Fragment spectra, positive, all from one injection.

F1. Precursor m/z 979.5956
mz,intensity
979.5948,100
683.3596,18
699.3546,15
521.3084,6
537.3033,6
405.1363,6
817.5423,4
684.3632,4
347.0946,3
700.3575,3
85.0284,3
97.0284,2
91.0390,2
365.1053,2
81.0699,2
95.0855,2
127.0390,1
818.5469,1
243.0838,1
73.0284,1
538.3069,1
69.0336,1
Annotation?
Precursor loses C6H10O5 to 817.5423. By mass alone: 127.0390 C6H7O3+, 97.0284 C5H5O2+, 95.0855 C7H11+, 91.0390 C3H7O3+, 85.0284 C4H5O2+, 81.0699 C6H9+, 73.0284 C3H5O2+, 69.0336 C4H5O+. Retention 8.4 min.

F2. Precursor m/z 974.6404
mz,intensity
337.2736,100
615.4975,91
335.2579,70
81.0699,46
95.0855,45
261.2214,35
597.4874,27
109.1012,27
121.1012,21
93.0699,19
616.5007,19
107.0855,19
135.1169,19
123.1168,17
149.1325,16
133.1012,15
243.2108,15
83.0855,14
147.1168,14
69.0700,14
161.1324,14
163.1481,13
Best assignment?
By mass alone: 163.1481 C12H19+, 161.1324 C12H17+, 149.1325 C11H17+, 147.1168 C11H15+, 135.1169 C10H15+, 133.1012 C10H13+, 123.1168 C9H15+, 121.1012 C9H13+, 109.1012 C8H13+, 107.0855 C8H11+, 95.0855 C7H11+, 93.0699 C7H9+, 83.0855 C6H11+, 81.0699 C6H9+, 69.0700 C5H9+. Retention 8.4 min.

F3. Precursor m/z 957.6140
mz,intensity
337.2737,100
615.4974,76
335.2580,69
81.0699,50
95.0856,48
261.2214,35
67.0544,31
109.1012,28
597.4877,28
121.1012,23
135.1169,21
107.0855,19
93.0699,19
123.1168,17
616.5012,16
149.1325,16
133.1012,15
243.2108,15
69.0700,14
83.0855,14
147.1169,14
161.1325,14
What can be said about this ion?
By mass alone: 161.1325 C12H17+, 149.1325 C11H17+, 147.1169 C11H15+, 135.1169 C10H15+, 133.1012 C10H13+, 123.1168 C9H15+, 121.1012 C9H13+, 109.1012 C8H13+, 107.0855 C8H11+, 95.0856 C7H11+, 93.0699 C7H9+, 83.0855 C6H11+, 81.0699 C6H9+, 69.0700 C5H9+, 67.0544 C5H7+. Retention 8.4 min.

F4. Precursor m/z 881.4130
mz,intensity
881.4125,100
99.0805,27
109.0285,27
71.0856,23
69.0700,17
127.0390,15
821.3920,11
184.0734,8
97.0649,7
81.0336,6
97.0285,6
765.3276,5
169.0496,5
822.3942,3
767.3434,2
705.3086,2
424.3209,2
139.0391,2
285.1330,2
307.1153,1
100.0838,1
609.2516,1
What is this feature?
Precursor loses C2H4O2 to 821.3920. By mass alone: 169.0496 C8H9O4+, 139.0391 C7H7O3+, 127.0390 C6H7O3+, 109.0285 C6H5O2+, 99.0805 C6H11O+, 97.0649 C6H9O+, 97.0285 C5H5O2+, 81.0336 C5H5O+, 71.0856 C5H11+, 69.0700 C5H9+. Retention 8.4 min.

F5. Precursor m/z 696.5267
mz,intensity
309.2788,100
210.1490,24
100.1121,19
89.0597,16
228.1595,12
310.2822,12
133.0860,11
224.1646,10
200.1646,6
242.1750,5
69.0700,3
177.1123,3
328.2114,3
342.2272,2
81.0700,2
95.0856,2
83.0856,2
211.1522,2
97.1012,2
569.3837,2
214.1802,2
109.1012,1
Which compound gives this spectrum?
Tentative composition C36H74NO11+. A better scan would help confirm this. Confidence 0.80. Retention 8.4 min.
Peak formulas, by exact mass: 309.2788 C20H37O2+; 242.1750 C13H24NO3+; 228.1595 C12H22NO3+; 224.1646 C13H22NO2+; 210.1490 C12H20NO2+; 200.1646 C11H22NO2+; 133.0860 C6H13O3+; 89.0597 C4H9O2+

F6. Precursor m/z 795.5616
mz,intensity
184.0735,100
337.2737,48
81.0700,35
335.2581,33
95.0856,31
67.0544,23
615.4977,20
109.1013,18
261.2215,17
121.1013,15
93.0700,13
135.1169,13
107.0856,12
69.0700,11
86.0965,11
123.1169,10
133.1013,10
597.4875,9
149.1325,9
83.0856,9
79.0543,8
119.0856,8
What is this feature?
Precursor loses C6H12O6 to 615.4977. By mass alone: 149.1325 C11H17+, 135.1169 C10H15+, 133.1013 C10H13+, 123.1169 C9H15+, 121.1013 C9H13+, 119.0856 C9H11+, 109.1013 C8H13+, 107.0856 C8H11+, 95.0856 C7H11+, 93.0700 C7H9+, 86.0965 C5H12N+, 83.0856 C6H11+, 81.0700 C6H9+, 79.0543 C6H7+, 69.0700 C5H9+, 67.0544 C5H7+. Retention 8.5 min.

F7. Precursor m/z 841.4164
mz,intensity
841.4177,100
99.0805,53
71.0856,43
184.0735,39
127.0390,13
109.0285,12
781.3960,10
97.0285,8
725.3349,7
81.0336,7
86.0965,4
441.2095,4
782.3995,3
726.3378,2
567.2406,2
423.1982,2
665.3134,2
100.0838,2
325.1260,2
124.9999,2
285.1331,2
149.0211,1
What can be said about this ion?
Precursor loses C2H4O2 to 781.3960. By mass alone: 127.0390 C6H7O3+, 109.0285 C6H5O2+, 99.0805 C6H11O+, 97.0285 C5H5O2+, 86.0965 C5H12N+, 81.0336 C5H5O+, 71.0856 C5H11+. Retention 8.5 min.

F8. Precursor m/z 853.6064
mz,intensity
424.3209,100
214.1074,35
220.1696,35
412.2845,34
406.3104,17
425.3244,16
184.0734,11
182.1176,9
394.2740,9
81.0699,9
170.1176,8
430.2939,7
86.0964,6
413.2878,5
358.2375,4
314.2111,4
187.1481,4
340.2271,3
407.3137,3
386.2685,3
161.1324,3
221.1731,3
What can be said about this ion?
By mass alone: 170.1176 C9H16NO2+, 86.0964 C5H12N+, 81.0699 C6H9+. Retention 8.5 min.

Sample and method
Mass spectrometer: Q Exactive
Study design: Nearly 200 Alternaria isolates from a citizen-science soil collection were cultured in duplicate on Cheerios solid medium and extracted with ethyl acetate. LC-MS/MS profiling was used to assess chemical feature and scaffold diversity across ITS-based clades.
Run type: pooled QC
Method: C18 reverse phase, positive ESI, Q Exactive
Data set: Chemical and Genetic Fungal Diversity
Keywords: LCMS, ALTERNARIA
